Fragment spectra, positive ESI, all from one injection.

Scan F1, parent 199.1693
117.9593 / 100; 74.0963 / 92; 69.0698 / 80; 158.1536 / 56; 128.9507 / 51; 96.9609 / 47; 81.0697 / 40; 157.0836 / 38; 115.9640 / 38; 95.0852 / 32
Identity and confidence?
Likely formula C12H22O2 ([M+H]+, ion C12H23O2+). Some main peaks are unassigned, so the spectrum may be mixed. Elutes at 10.6 min.

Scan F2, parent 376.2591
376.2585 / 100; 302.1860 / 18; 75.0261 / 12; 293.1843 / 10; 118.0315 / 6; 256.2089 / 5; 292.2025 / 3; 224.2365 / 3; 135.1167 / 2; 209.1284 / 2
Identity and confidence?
[M+H]+ of C21H33N3O3; best candidate, uncertain: CC(C)(C)C(=O)Nc1cc(NC(=O)C(C)(C)C)cc(NC(=O)C(C)(C)C)c1. A better scan would help confirm this. Elutes at 10.6 min.
Candidates for C21H33N3O3 [M+H]+, with the chance of each: CC(C)(C)C(=O)Nc1cc(NC(=O)C(C)(C)C)cc(NC(=O)C(C)(C)C)c1: 0.61; none of these: 0.39
Annotated peaks: 376.2585 = C21H34N3O3+ (precursor); 302.1860 = C17H24N3O2+; 293.1843 = C16H25N2O3+; 292.2025 = C16H26N3O2+; 224.2365 = C15H30N+; 209.1284 = C11H17N2O2+; 135.1167 = C10H15+

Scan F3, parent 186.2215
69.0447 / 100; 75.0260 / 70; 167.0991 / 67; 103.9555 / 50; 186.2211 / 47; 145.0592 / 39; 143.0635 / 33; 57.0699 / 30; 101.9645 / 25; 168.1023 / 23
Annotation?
Composition C12H28N+; not identified further. A better scan would help confirm this. Some main peaks are unassigned, so the spectrum may be mixed. Elutes at 10.6 min.

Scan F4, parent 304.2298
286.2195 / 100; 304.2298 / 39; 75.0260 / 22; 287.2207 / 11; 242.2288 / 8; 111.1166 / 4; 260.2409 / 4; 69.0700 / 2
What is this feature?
Neutral losses: H2O to 286.2195. Candidate ion formulas, none certain: C16H34NO2S+, score 0.37. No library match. Elutes at 10.6 min.

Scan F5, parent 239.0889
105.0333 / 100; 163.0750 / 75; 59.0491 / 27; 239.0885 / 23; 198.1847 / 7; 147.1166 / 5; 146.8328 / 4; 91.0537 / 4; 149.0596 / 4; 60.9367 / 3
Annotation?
[M+Na]+ of C10H16O5; best candidate, uncertain: Lactone G (AA-DEG), O=C1CCCCC(=O)OCCOCCO1. Another ion of the same compound would help confirm this. Elutes at 10.7 min.
Annotated peaks: 239.0885 = C10H16NaO5+ (precursor); 163.0750 = C10H11O2+; 149.0596 = C9H9O2+; 105.0333 = C7H5O+; 91.0537 = C7H7+; 59.0491 = C3H7O+

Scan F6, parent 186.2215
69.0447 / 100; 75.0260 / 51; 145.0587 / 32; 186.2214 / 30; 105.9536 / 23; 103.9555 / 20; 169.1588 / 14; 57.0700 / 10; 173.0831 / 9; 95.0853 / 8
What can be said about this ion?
Best ion formula, uncertain: C12H28N+. Some main peaks are unassigned, so the spectrum may be mixed. Elutes at 10.7 min.

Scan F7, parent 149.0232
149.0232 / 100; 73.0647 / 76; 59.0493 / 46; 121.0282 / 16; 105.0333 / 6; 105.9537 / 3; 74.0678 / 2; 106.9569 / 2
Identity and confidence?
Composition C8H5O3+; not identified further. Possibly formed in the source. Elutes at 10.6 min.

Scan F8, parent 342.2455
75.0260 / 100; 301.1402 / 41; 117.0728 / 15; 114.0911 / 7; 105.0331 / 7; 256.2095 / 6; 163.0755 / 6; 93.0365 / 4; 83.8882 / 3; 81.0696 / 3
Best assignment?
Best ion formula, uncertain: C19H36NO2S+. A better scan would help confirm this. Elutes at 10.6 min.
Annotated peaks: 256.2095 = C15H30NS+; 163.0755 = C10H11O2+; 117.0728 = C6H13S+; 114.0911 = C6H12NO+; 105.0331 = C7H5O+; 93.0365 = C3H9OS+; 75.0260 = C3H7S+

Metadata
Listed for the study as a whole: Aspergillaceae sp., Meruliaceae sp.
Instrument: Q Exactive Plus
Method: reverse phase LC-MS/MS, Q Exactive Plus
Material: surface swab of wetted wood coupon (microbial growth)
Extract: ethanol swab extract
Study: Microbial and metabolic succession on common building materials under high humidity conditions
